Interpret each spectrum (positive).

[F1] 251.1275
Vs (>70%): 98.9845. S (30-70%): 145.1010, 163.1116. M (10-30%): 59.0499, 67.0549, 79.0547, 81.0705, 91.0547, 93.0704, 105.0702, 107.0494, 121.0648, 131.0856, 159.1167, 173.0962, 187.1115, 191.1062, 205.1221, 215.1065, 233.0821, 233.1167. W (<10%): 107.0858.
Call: Composition C14H19O4+; not identified further. Collision energy 27.5.
Annotated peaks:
233.1167 = C14H17O3+
215.1065 = C14H15O2+
205.1221 = C13H17O2+
191.1062 = C12H15O2+
187.1115 = C13H15O+
173.0962 = C12H13O+
163.1116 = C11H15O+
159.1167 = C12H15+
145.1010 = C11H13+
131.0856 = C10H11+
121.0648 = C8H9O+
107.0858 = C8H11+
107.0494 = C7H7O+
105.0702 = C8H9+
93.0704 = C7H9+
91.0547 = C7H7+
81.0705 = C6H9+
79.0547 = C6H7+
67.0549 = C5H7+
59.0499 = C3H7O+

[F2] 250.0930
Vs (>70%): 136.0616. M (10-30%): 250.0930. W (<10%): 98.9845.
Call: Best ion formula, uncertain: C10H12N5O3+. Collision energy 27.5.
Candidates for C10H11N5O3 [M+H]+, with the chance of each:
Nc1ncnc2c1ncn2C1OC(CO)C2OC21 0.26
2-(6-aminopurin-9-yl)-5-methylideneoxolane-3,4-diol, C=C1OC(n2cnc3c(N)ncnc32)C(O)C1O 0.04
2-(6-aminopurin-9-yl)-5-methyl-2,3-dihydrofuran-3,4-diol, CC1=C(O)C(O)C(n2cnc3c(N)ncnc32)O1 0.04
Nc1ncnc2c1ncn2C1OC(CO)=CC1O 0.03
something else 0.63
Annotated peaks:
250.0930 = C10H12N5O3+ (precursor)
136.0616 = C5H6N5+

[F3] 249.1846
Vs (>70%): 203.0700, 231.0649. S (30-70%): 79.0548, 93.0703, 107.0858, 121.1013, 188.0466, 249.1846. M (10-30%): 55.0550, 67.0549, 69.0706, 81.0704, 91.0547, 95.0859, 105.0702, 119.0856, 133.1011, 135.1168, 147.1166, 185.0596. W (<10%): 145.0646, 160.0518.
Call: Composition C16H25O2+; not identified further. Collision energy 27.5.
Annotated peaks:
249.1846 = C16H25O2+ (precursor)
147.1166 = C11H15+
135.1168 = C10H15+
133.1011 = C10H13+
121.1013 = C9H13+
119.0856 = C9H11+
107.0858 = C8H11+
105.0702 = C8H9+
95.0859 = C7H11+
93.0703 = C7H9+
91.0547 = C7H7+
81.0704 = C6H9+
79.0548 = C6H7+
69.0706 = C5H9+
67.0549 = C5H7+
55.0550 = C4H7+

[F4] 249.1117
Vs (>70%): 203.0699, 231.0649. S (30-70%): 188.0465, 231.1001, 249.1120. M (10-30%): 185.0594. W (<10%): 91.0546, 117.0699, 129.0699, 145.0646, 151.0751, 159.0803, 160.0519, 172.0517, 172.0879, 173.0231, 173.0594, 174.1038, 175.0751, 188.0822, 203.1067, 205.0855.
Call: Composition C14H17O4+; not identified further. Collision energy 27.5.
Annotated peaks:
249.1120 = C14H17O4+ (precursor)
205.0855 = C12H13O3+
203.1067 = C13H15O2+
203.0699 = C12H11O3+
188.0465 = C11H8O3+•
185.0594 = C12H9O2+
175.0751 = C11H11O2+
173.0594 = C11H9O2+
159.0803 = C11H11O+
151.0751 = C9H11O2+
145.0646 = C10H9O+
129.0699 = C10H9+
117.0699 = C9H9+
91.0546 = C7H7+

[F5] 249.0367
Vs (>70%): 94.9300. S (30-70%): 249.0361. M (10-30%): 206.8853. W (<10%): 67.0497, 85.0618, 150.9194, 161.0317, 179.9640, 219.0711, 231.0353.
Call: Reads as inorganic or metal-containing ion. Collision energy 27.5.

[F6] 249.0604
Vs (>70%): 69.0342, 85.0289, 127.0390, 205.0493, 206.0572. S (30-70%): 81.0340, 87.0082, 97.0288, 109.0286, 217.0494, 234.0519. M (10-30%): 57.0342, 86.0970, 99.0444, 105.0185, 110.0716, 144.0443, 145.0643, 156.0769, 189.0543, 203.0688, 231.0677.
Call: Precursor loses C6H10O5 to 87.0082. Fragments with one fitting formula: 156.0769 C6H10N3O2+, 127.0390 C6H7O3+, 110.0716 C5H8N3+, 109.0286 C6H5O2+, 105.0185 C3H5O4+, 99.0444 C5H7O2+, 97.0288 C5H5O2+, 87.0082 C3H3O3+, 85.0289 C4H5O2+, 81.0340 C5H5O+, 69.0342 C4H5O+, 57.0342 C3H5O+. Commonly read as 110.0716 (histidine immonium), though other structures fit. Collision energy 27.5.

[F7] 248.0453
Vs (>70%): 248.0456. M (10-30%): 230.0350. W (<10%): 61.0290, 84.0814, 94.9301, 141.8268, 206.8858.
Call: Precursor loses H2O to 230.0350. Fragments with one fitting formula: 84.0814 C5H10N+, 61.0290 C2H5O2+. Collision energy 27.5.

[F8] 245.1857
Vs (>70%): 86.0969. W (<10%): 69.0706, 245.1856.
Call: [M+H]+ of C12H24N2O3; a weak lead is H-Leu-Ile-OH, CCC(C)C(NC(=O)C(N)CC(C)C)C(=O)O or something close to it. Class: Carboxylic acids and derivatives. Collision energy 27.5.
Candidates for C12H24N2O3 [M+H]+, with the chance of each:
Isoleucylisoleucine, CCC(C)C(N)C(=O)NC(C(=O)O)C(C)CC 0.06
Leucylleucine, CC(C)CC(N)C(=O)NC(CC(C)C)C(=O)O 0.05
H-Leu-Ile-OH, CCC(C)C(NC(=O)C(N)CC(C)C)C(=O)O 0.05
H-Ile-Leu-OH, CCC(C)C(N)C(=O)NC(CC(C)C)C(=O)O 0.04
something else 0.80
Annotated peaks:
245.1856 = C12H25N2O3+ (precursor)
86.0969 = C5H12N+
69.0706 = C5H9+

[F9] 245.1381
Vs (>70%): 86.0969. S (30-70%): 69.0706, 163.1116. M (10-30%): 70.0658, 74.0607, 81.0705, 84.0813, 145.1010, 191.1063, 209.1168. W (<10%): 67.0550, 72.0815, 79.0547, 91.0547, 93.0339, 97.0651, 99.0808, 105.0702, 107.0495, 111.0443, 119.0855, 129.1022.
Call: Precursor loses 2 H2O to 209.1168, 3 H2O to 191.1063. Fragments with one fitting formula: 129.1022 C6H13N2O+, 111.0443 C6H7O2+, 105.0702 C8H9+, 99.0808 C6H11O+, 97.0651 C6H9O+, 91.0547 C7H7+, 86.0969 C5H12N+, 84.0813 C5H10N+, 81.0705 C6H9+, 79.0547 C6H7+, 74.0607 C3H8NO+, 72.0815 C4H10N+, 70.0658 C4H8N+, 69.0706 C5H9+, 67.0550 C5H7+. Commonly read as 86.0969 (leucine or isoleucine immonium), though other structures fit. Collision energy 27.5.

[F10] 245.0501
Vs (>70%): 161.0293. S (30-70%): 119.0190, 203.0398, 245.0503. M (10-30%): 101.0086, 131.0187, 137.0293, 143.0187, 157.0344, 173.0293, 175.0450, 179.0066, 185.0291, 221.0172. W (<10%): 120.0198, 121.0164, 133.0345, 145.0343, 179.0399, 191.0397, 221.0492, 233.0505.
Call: Precursor loses C2H2O to 203.0398, C2H4O2 to 185.0291. Collision energy 27.5.

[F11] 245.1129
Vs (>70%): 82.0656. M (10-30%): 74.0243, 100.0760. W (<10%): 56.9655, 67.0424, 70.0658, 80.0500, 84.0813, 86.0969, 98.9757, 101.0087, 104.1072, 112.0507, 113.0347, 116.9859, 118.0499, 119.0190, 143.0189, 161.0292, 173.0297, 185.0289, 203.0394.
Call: Likely formula C10H16N2O5 ([M+H]+, ion C10H17N2O5+). Class: Carboxylic acids and derivatives. Collision energy 27.5.
Candidates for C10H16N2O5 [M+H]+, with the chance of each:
Pinnatanine, C=CC(=CNC(=O)C(O)CC(N)C(=O)O)CO 0.47
something else 0.53
Annotated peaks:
113.0347 = C4H5N2O2+
104.1072 = C5H14NO+
100.0760 = C5H10NO+
82.0656 = C5H8N+
80.0500 = C5H6N+
74.0243 = C2H4NO2+

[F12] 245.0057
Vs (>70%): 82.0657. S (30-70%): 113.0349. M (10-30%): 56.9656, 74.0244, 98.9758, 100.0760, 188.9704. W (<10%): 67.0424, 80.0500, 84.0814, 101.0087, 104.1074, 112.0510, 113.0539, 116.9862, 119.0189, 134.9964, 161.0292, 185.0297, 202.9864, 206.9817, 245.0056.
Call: Fragments with one fitting formula: 113.0349 C4H5N2O2+. Collision energy 27.5.

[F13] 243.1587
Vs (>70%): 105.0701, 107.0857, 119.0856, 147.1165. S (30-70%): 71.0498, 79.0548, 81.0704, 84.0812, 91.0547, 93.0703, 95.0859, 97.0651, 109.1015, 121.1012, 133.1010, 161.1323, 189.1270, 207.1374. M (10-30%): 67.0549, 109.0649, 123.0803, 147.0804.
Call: Precursor loses 2 H2O to 207.1374, 3 H2O to 189.1270. Fragments with one fitting formula: 123.0803 C8H11O+, 121.1012 C9H13+, 109.1015 C8H13+, 109.0649 C7H9O+, 107.0857 C8H11+, 97.0651 C6H9O+, 95.0859 C7H11+, 93.0703 C7H9+, 84.0812 C5H10N+, 81.0704 C6H9+, 79.0548 C6H7+, 71.0498 C4H7O+, 67.0549 C5H7+. Commonly read as 84.0812 (lysine or pipecolate immonium), though other structures fit. Collision energy 27.5.

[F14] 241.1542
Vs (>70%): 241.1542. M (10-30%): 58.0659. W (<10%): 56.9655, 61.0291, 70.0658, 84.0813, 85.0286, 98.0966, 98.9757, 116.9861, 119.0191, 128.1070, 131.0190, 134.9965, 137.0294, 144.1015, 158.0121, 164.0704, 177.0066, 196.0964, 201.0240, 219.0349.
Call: Best ion formula, uncertain: C12H21N2O3+. The call may need more than this one scan. Collision energy 27.5.
Annotated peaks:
241.1542 = C12H21N2O3+ (precursor)
196.0964 = C10H14NO3+
164.0704 = C9H10NO2+
144.1015 = C7H14NO2+
128.1070 = C7H14NO+
98.0966 = C6H12N+
85.0286 = C4H5O2+
84.0813 = C5H10N+
70.0658 = C4H8N+
61.0291 = C2H5O2+
58.0659 = C3H8N+

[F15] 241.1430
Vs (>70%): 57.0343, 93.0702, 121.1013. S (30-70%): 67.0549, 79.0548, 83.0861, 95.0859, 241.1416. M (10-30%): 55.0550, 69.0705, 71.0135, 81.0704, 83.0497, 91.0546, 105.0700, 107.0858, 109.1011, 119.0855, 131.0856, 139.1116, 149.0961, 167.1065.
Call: Precursor loses C5H8O4 to 109.1011, C6H10O4 to 95.0859. Fragments with one fitting formula: 149.0961 C10H13O+, 121.1013 C9H13+, 119.0855 C9H11+, 109.1011 C8H13+, 107.0858 C8H11+, 105.0700 C8H9+, 95.0859 C7H11+, 93.0702 C7H9+, 91.0546 C7H7+, 83.0861 C6H11+, 83.0497 C5H7O+, 81.0704 C6H9+, 79.0548 C6H7+, 71.0135 C3H3O2+, 69.0705 C5H9+, 67.0549 C5H7+, 55.0550 C4H7+. Commonly read as 91.0546 (benzyl or tropylium), though other structures fit. Collision energy 27.5.

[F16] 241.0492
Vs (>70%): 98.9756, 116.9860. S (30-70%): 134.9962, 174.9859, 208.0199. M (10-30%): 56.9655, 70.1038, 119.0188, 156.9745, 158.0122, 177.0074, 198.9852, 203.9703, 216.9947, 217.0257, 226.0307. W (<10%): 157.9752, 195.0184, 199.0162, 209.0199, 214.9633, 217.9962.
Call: Probably not a sample metabolite as such: calcium adduct ion, CaC8H13N2O4+. Collision energy 27.5.

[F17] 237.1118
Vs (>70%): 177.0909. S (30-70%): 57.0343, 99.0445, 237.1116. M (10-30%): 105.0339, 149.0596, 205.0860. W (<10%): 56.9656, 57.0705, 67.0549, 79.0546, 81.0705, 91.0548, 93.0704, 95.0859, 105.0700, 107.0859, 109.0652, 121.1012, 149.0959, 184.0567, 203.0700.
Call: Likely formula C13H16O4 ([M+H]+, ion C13H17O4+). Collision energy 27.5.
Annotated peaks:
237.1116 = C13H17O4+ (precursor)
205.0860 = C12H13O3+
177.0909 = C11H13O2+
149.0959 = C10H13O+
149.0596 = C9H9O2+
121.1012 = C9H13+
109.0652 = C7H9O+
107.0859 = C8H11+
105.0339 = C7H5O+
99.0445 = C5H7O2+
95.0859 = C7H11+
93.0704 = C7H9+
91.0548 = C7H7+
81.0705 = C6H9+
67.0549 = C5H7+
57.0705 = C4H9+
57.0343 = C3H5O+

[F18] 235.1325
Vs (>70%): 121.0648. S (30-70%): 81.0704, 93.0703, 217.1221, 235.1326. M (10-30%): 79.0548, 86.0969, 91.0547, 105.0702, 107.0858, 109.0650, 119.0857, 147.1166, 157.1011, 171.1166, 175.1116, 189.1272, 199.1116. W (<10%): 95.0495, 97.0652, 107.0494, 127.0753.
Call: Precursor loses H2O to 217.1221, 2 H2O to 199.1116, CH2O2 to 189.1272, C2H4O2 to 175.1116. Fragments with one fitting formula: 171.1166 C13H15+, 157.1011 C12H13+, 147.1166 C11H15+, 127.0753 C7H11O2+, 121.0648 C8H9O+, 119.0857 C9H11+, 109.0650 C7H9O+, 107.0858 C8H11+, 107.0494 C7H7O+, 105.0702 C8H9+, 97.0652 C6H9O+, 95.0495 C6H7O+, 93.0703 C7H9+, 91.0547 C7H7+, 86.0969 C5H12N+, 81.0704 C6H9+, 79.0548 C6H7+. Commonly read as 91.0547 (benzyl or tropylium), 86.0969 (leucine or isoleucine immonium), though other structures fit. Collision energy 27.5.

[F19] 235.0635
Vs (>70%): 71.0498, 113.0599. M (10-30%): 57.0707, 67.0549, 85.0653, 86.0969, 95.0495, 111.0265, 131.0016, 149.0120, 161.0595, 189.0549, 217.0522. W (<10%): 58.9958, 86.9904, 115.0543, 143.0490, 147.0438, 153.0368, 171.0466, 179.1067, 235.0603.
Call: Fragments with one fitting formula: 115.0543 C9H7+, 113.0599 C6H9O2+, 95.0495 C6H7O+, 85.0653 C5H9O+, 71.0498 C4H7O+, 67.0549 C5H7+. Collision energy 27.5.

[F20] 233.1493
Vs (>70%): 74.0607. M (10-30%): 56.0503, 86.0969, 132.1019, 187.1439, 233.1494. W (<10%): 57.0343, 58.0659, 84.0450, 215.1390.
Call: Likely formula C10H20N2O4 ([M+H]+, ion C10H21N2O4+). Class: Carboxylic acids and derivatives. Collision energy 27.5.
Candidates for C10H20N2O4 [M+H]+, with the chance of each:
Threonylleucine, CC(C)CC(NC(=O)C(N)C(C)O)C(=O)O 0.30
Thr-Ile, CCC(C)C(NC(=O)C(N)C(C)O)C(=O)O 0.10
something else 0.60
Annotated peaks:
233.1494 = C10H21N2O4+ (precursor)
215.1390 = C10H19N2O3+
187.1439 = C9H19N2O2+
132.1019 = C6H14NO2+
86.0969 = C5H12N+
74.0607 = C3H8NO+
56.0503 = C3H6N+

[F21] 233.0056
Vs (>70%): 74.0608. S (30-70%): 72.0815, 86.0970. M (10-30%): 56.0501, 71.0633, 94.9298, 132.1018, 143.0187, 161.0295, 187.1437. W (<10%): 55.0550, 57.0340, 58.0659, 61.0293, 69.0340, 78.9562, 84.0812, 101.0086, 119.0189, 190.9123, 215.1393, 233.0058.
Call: Not annotated. Collision energy 27.5.

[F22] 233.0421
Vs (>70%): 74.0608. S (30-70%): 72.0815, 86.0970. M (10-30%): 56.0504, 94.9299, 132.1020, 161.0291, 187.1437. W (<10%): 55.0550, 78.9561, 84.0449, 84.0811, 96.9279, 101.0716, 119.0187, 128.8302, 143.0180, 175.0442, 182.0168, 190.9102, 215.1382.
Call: Fragments with one fitting formula: 84.0811 C5H10N+, 74.0608 C3H8NO+. Collision energy 27.5.

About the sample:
Source given for the study: Coriandrum sativum
Instrument: Q Exactive
Data set: Reference metabolome of Coriandrum sativum, several tissues, redundant spectra removed
